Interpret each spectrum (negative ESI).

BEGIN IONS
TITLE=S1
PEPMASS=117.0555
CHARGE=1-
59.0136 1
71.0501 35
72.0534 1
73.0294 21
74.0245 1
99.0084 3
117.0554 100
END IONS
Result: Composition C5H9O3-; not identified further. A better scan would help confirm this. Estimated probability 0.98. Eluted at 3.0 min. Collision energy 30.
Fragment ions: 71.0501 = C4H7O- (CH2O2 lost); 73.0294 = C3H5O2- (C2H4O lost); 117.0554 = C5H9O3- precursor

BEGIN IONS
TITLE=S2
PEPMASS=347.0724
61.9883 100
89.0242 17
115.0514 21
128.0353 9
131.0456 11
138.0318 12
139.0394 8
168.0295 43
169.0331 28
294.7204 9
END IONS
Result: Ranked ion formulas (unconfirmed): C12H15N2O10-, score 0.92. Under C12H15N2O10-: assigned ions: 168.0295 C7H6NO4-, 139.0394 C7H7O3-, 131.0456 C4H7N2O3-, 128.0353 C5H6NO3-, 115.0514 C4H7N2O2-, 89.0242 C3H5O3-. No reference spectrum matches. The spectrum may be mixed. Eluted at 1.3 min. Collision energy 30.

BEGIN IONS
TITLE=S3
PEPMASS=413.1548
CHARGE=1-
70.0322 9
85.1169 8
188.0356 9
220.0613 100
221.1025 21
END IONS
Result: No formula scored well. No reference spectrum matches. Eluted at 2.9 min. Collision energy 30.

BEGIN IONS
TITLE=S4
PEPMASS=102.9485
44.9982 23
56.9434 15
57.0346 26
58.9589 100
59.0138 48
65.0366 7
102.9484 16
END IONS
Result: Neutral losses: CO2 to 58.9589, CH2O2 to 56.9434. No formula scored well. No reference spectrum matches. Eluted at 2.3 min. Collision energy 30.

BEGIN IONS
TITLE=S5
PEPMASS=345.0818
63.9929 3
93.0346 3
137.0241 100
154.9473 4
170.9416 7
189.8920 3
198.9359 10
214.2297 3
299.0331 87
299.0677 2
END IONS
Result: Best ion formula, uncertain: C14H17O10-. This ion alone may not settle the call. Estimated probability 0.82. Eluted at 1.6 min. Collision energy 30.
Fragment ions: 137.0241 = C7H5O3-

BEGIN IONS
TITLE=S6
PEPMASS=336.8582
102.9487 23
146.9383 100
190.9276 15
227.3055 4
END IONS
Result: Likely inorganic or metal-containing ion. Estimated probability 0.80. Eluted at 1.5 min. Collision energy 30.

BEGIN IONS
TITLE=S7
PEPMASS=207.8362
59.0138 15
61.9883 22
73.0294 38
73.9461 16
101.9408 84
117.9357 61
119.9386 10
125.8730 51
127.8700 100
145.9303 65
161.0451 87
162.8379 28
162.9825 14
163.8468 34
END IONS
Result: Likely inorganic or metal-containing ion. Estimated probability 0.80. The spectrum may be mixed. Eluted at 1.7 min. Collision energy 30.

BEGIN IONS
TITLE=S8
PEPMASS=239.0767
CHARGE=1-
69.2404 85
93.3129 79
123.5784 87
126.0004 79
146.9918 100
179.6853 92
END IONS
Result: Best ion formula, uncertain: C8H15O8-. A better scan would help confirm this. Much of the strong signal is not assigned to this ion. Eluted at 1.5 min. Collision energy 30.

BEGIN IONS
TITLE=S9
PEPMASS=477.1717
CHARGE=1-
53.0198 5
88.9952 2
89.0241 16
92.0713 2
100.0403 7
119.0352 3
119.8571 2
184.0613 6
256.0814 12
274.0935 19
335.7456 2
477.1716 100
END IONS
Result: Tentatively (NAG)(anNAM)-None, CC(=O)NC1C(OC2C3COC(O3)C(NC(C)=O)C2OC(C)C(=O)O)OC(CO)C(O)C1O (C19H30N2O12, [M-H]-). Estimated probability 0.62. Eluted at 1.8 min. Collision energy 30.
Fragment ions: 89.0241 = C3H5O3-; 92.0713 = C3H10NO2-; 100.0403 = C4H6NO2-; 119.0352 = C4H7O4-; 184.0613 = C8H10NO4-; 256.0814 = C11H14NO6-; 274.0935 = C11H16NO7-; 477.1716 = C19H29N2O12- precursor
Candidates for C19H30N2O12 [M-H]-, with the chance of each: (NAG)(anNAM)-None, CC(=O)NC1C(OC2C3COC(O3)C(NC(C)=O)C2OC(C)C(=O)O)OC(CO)C(O)C1O: 0.62; none of these: 0.38

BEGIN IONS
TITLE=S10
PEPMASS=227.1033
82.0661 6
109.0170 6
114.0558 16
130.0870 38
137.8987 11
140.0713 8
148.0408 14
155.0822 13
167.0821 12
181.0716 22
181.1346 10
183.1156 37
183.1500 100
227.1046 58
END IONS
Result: Best ion formula, uncertain: C10H15N2O4-. The spectrum may be mixed. Eluted at 3.0 min. Collision energy 30.

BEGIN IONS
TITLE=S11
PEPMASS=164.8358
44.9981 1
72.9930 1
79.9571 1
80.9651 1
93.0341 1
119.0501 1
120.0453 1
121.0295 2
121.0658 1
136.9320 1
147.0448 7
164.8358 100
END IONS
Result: No formula scored well. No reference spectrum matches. Eluted at 2.8 min. Collision energy 30.

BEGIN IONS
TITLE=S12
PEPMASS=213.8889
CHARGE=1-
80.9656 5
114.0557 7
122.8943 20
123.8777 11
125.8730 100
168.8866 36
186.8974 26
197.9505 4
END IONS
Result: Likely inorganic or metal-containing ion. Estimated probability 0.65. Eluted at 2.8 min. Collision energy 30.

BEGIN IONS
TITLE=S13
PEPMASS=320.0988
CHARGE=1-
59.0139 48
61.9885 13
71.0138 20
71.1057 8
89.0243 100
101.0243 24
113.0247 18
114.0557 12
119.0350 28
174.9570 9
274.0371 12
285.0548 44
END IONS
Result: Best ion formula, uncertain: C12H18NO9-. Estimated probability 0.65. Eluted at 1.5 min. Collision energy 30.
Fragment ions: 59.0139 = C2H3O2-; 71.0138 = C3H3O2-; 89.0243 = C3H5O3-; 101.0243 = C4H5O3-; 113.0247 = C5H5O3-; 114.0557 = C5H8NO2-; 119.0350 = C4H7O4-

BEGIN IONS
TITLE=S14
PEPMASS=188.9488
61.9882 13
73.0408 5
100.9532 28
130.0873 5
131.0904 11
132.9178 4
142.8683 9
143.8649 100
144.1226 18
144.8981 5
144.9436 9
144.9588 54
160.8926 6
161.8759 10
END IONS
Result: Likely inorganic or metal-containing ion. Estimated probability 0.80. The spectrum may be mixed. Eluted at 2.1 min. Collision energy 30.

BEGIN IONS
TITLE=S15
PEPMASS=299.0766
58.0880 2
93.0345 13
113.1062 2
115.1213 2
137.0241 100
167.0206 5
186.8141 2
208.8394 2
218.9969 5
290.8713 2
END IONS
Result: Likely formula C13H16O8 ([M-H]-, ion C13H15O8-). Estimated probability 0.85. Eluted at 1.5 min. Collision energy 30.
Fragment ions: 93.0345 = C6H5O-; 137.0241 = C7H5O3-
Candidates for C13H16O8 [M-H]-, with the chance of each: O=C(O)c1ccccc1OC1OC(O)C(O)C(O)C1CO: 0.14; glucosyl salicylate, O=C(OC1OC(CO)C(O)C(O)C1O)c1ccccc1O: 0.06; 1-(4-Hydroxybenzoyl)glucose, O=C(OC1OC(CO)C(O)C(O)C1O)c1ccc(O)cc1: 0.05; Benzoic acid + 1O, O-Hex, O=C(O)c1ccc(OC2OC(CO)C(O)C(O)C2O)cc1: 0.04; none of these: 0.71

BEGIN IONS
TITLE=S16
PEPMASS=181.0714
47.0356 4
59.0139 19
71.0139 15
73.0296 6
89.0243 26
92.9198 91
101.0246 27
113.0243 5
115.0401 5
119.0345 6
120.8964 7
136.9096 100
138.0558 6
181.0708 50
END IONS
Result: Composition C6H13O6-; not identified further. Much of the strong signal is not assigned to this ion. The spectrum may be mixed. Eluted at 1.4 min. Collision energy 30.

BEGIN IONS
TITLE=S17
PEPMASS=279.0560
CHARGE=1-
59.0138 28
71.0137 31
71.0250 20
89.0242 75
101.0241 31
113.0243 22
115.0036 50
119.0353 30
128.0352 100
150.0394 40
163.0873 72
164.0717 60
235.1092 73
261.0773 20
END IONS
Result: Likely Thymidine, Cc1cn(C2CC(O)C(CO)O2)c(=O)[nH]c1=O (C10H14N2O5, [M+Cl]-). What was isolated is the M+2 isotope of that ion. Estimated probability 0.81. Eluted at 1.6 min. Collision energy 30.

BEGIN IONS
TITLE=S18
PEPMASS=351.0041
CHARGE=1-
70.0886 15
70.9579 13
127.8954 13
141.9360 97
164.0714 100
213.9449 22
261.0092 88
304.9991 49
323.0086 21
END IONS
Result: Neutral losses: CO to 323.0086, CH2O2 to 304.9991. No formula scored well. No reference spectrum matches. Eluted at 1.8 min. Collision energy 30.

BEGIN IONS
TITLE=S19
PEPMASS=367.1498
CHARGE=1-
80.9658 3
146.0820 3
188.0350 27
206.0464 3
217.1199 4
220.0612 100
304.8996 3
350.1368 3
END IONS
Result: Ranked ion formulas (unconfirmed): C17H23N2O7-, score 0.41. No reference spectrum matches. Eluted at 2.9 min. Collision energy 30.

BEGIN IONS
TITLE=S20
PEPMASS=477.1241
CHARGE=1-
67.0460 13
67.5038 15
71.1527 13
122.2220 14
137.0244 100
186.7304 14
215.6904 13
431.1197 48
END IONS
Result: Composition C19H25O14-; not identified further. Estimated probability 0.99. Eluted at 2.4 min. Collision energy 30.
Fragment ions: 137.0244 = C7H5O3-; 431.1197 = C18H23O12- (CH2O2 lost)

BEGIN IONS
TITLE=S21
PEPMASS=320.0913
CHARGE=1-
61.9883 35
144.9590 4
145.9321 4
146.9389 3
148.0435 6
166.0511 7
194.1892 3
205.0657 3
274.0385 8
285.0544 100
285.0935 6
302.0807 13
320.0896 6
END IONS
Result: Neutral losses: H2O + NH3 to 285.0544. Ranked ion formulas (unconfirmed): C11H18N3O6S-, score 0.61; C19H14NO4-, score 0.39. Under C11H18N3O6S-: peaks explained: 302.0807 C11H16N3O5S-, 285.0544 C11H13N2O5S-, 274.0385 C10H12NO6S-, 166.0511 C8H8NO3-, 148.0435 C5H10NO2S-, 144.9590 C4HO4S-. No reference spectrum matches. The spectrum may be mixed. Eluted at 1.4 min. Collision energy 30.

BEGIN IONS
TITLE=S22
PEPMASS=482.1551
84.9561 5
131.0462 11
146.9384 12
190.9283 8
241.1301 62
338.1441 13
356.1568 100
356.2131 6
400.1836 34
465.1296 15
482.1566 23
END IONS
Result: Neutral losses: NH3 to 465.1296. No formula scored well. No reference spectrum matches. Eluted at 2.1 min. Collision energy 30.

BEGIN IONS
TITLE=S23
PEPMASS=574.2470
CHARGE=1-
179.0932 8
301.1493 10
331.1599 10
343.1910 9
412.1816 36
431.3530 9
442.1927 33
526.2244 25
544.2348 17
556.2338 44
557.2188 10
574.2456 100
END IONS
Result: Likely formula C22H37N7O11 ([M-H]-, ion C22H36N7O11-). Estimated probability 0.89. Eluted at 3.0 min. Collision energy 30.
Fragment ions: 179.0932 = C8H11N4O-; 301.1493 = C11H25O9-; 331.1599 = C12H27O10-; 412.1816 = C16H30NO11-; 442.1927 = C18H28N5O8-; 526.2244 = C21H32N7O9- (CH4O2 lost); 544.2348 = C21H34N7O10- (CH2O lost); 557.2188 = C22H33N6O11- (NH3 lost); 574.2456 = C22H36N7O11- precursor

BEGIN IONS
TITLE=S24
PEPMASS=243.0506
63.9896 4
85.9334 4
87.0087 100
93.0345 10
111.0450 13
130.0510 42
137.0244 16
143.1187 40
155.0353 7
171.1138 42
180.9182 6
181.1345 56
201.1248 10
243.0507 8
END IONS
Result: Likely formula C10H12O7 ([M-H]-, ion C10H11O7-). The spectrum may be mixed. Eluted at 1.4 min. Collision energy 30.

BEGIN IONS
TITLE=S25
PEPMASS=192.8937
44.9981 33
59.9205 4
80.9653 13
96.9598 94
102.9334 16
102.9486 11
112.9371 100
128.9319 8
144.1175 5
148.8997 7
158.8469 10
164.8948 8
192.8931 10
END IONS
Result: Likely inorganic or metal-containing ion. Estimated probability 0.80. Eluted at 1.6 min. Collision energy 30.

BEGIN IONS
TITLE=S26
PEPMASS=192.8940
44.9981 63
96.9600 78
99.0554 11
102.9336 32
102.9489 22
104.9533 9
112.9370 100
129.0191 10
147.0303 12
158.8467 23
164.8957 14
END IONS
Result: Likely inorganic or metal-containing ion. Estimated probability 0.80. The spectrum may be mixed. Eluted at 2.7 min. Collision energy 30.

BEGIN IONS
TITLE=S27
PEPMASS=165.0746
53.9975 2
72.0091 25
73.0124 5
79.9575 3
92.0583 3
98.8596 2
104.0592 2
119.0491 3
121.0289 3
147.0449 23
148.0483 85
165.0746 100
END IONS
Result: Composition C9H10NO2-; not identified further. What was isolated is the M+1 isotope of that ion. The spectrum may be mixed. Eluted at 1.8 min. Collision energy 30.

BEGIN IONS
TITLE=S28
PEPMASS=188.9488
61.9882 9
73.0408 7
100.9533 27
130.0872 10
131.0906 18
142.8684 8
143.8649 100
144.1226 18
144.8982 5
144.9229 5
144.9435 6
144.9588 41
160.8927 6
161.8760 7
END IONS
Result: Likely inorganic or metal-containing ion. Estimated probability 0.80. The spectrum may be mixed. Eluted at 2.5 min. Collision energy 30.

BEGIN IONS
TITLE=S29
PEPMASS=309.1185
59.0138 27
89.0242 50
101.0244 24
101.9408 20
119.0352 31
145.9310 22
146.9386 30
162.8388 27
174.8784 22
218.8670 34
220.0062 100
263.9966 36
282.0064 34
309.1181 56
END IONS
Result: Best ion formula, uncertain: C12H21O9-. Much of the strong signal is not assigned to this ion. Eluted at 1.7 min. Collision energy 30.

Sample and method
Species: Mus musculus
Acquired on: Thermo Orbitrap Exploris 120
Study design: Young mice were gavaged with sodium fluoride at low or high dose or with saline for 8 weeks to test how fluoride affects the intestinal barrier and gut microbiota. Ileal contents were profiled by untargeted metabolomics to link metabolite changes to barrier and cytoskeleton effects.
Dose: 24 mg/kg
Material: ileal contents
Extract: 80% methanol-water
Time: 8 weeks
Strain: C57BL/6J
Treatment: sodium fluoride (gavage)
Project: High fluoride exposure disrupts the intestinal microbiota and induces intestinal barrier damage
